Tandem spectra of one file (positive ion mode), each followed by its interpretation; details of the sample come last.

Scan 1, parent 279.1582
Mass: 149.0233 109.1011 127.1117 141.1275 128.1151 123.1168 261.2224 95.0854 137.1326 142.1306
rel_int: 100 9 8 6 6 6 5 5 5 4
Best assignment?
Fragment formulas: 149.0233 C8H5O3+, 141.1275 C9H17O+, 127.1117 C8H15O+, 123.1168 C9H15+, 109.1011 C8H13+, 95.0854 C7H11+. C16H23O4+; most likely C16H22O4 as [M+H]+. No structure assigned. Likely class: Benzene and substituted derivatives. Retention 1042 s.
Candidates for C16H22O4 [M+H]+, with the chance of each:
  Dibutyl phthalate, CCCCOC(=O)c1ccccc1C(=O)OCCCC, p=0.30
  Diisobutyl phthalate, CC(C)COC(=O)c1ccccc1C(=O)OCC(C)C, p=0.07
  MEHP, CCCCC(CC)COC(=O)c1ccccc1C(=O)O, p=0.05
  other, p=0.58

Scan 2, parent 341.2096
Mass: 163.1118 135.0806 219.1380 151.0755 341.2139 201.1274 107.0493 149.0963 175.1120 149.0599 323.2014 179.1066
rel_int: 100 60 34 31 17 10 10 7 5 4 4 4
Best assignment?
Main product ions: 219.1380 C14H19O2+, 163.1118 C11H15O+, 135.0806 C9H11O+. C22H29O3+; most likely C22H28O3 as [M+H]+. No structure assigned. Retention 1044 s.

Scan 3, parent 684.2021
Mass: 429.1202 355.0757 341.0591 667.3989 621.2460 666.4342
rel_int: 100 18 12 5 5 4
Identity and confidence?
Likely siloxane background ion. This scan alone may not settle the call. Retention 1023 s.

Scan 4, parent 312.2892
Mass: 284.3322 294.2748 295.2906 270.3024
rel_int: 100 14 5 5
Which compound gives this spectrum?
Best ion formula, uncertain: C19H38NO2+. Some main peaks are unassigned, so the spectrum may be mixed. Retention 1014 s.

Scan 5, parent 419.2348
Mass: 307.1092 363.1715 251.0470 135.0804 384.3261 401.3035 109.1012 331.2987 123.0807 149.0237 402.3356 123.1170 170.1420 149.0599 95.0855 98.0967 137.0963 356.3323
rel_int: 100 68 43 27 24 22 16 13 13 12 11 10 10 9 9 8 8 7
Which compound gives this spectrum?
Losses from the precursor: C4H8 to 363.1715. C24H36O4P+; most likely C24H35O4P as [M+H]+. No structure assigned. Likely class: Organic phosphoric acids and derivatives. This scan alone may not settle the call. Retention 1038 s.
Candidates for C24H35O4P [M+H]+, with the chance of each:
  CC(C)(C)c1ccc(OP(=O)(O)Oc2ccccc2C(C)(C)C)c(C(C)(C)C)c1, p=0.18
  CC(C)(C)c1ccc(OP(=O)(O)Oc2ccc(C(C)(C)C)cc2C(C)(C)C)cc1 (in silico), p=0.04
  other, p=0.78

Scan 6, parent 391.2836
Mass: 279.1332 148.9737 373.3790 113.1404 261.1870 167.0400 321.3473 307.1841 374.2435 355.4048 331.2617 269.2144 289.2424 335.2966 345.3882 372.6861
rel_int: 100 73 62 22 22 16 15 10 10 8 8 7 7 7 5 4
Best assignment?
Ion formula C24H39O4+; adduct and structure open. This scan alone may not settle the call. Some main peaks are unassigned, so the spectrum may be mixed. Retention 993 s.

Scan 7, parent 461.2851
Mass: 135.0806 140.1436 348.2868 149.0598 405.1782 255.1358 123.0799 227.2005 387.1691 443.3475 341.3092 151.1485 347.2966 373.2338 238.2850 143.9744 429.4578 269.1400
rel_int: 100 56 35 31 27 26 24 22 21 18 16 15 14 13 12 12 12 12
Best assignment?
Fragments with one fitting formula: 151.1485 C11H19+, 140.1436 C9H18N+. Candidate ion formulas, none certain: C22H41N2O8+ (score 0.09, explains 58%). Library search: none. Retention 988 s.

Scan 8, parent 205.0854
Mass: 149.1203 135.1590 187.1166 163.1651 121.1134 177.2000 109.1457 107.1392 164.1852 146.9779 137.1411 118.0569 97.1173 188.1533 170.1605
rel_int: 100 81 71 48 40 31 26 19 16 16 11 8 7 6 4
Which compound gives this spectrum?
Ion formula C12H13O3+; adduct and structure open. This scan alone may not settle the call. Some main peaks are unassigned, so the spectrum may be mixed. Retention 1037 s.

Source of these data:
Sample origin: Homo sapiens
Instrument: LTQ Orbitrap Velos
Method: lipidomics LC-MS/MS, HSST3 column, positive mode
Time: 12 h
Treatment: mock infection (control)
Material: primary lung fibroblasts
Title: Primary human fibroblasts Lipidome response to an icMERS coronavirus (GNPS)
